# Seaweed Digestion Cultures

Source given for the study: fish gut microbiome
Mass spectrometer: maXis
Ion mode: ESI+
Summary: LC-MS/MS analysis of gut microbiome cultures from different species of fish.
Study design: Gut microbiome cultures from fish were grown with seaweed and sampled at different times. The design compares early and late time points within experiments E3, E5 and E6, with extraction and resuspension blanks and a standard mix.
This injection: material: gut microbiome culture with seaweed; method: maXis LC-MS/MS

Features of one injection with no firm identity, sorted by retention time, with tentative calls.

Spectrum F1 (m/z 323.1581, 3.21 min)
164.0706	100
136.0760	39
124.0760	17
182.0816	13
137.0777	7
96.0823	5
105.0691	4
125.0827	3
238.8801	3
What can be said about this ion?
Tentative composition C16H23N2O5+.

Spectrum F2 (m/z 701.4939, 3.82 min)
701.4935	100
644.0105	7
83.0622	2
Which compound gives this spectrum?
Tentative composition C36H66N6NaO6+. This ion alone may not settle the call.

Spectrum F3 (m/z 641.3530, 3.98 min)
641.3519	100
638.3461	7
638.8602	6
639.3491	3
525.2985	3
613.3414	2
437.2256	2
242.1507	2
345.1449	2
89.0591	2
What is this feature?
Tentative composition C34H49N4O8+. This ion alone may not settle the call.

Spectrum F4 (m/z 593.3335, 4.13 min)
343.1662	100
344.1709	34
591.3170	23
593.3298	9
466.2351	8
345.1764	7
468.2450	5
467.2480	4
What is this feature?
Ion C33H45N4O6+, likely [M+H]+ of C33H44N4O6; structure open. Class: Tetrapyrroles and derivatives. This scan alone may not settle the call.
Structure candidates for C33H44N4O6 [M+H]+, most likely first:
  CCC1=C(C)C(=O)NC1CC1=NC(=Cc2[nH]c(CC3NC(=O)C(CC)C3C)c(C)c2CCC(=O)O)C(CCC(=O)O)=C1C (in silico) 10%
  CCC=C(C)C(Cc1[nH]c(C=C2N=C(CC3NC(=O)C(C)=C3CC)C(C)=C2CCC(=O)O)c(CCC(=O)O)c1C)NC=O 3%
  not listed 87%

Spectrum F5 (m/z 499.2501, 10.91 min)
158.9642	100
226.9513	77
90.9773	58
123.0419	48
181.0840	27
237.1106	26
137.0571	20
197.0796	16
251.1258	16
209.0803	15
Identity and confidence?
Tentative composition C23H40NaO10+. Some main peaks are unassigned, so the spectrum may be mixed.

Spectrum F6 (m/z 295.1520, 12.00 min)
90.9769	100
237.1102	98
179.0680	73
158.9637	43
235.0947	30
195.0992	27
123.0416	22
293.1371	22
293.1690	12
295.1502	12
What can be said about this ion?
Tentative composition C14H24NaO5+.
Structure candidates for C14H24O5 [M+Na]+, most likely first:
  1,2-bis[(4S)-2,2-dimethyl-1,3-dioxolan-4-yl]but-3-en-2-ol, C=CC(O)(CC1COC(C)(C)O1)C1COC(C)(C)O1 16%
  not listed 84%

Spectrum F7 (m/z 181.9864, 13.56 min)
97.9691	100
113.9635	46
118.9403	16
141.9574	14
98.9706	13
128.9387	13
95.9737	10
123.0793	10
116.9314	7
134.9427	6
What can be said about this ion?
Reads as inorganic or metal-containing ion.
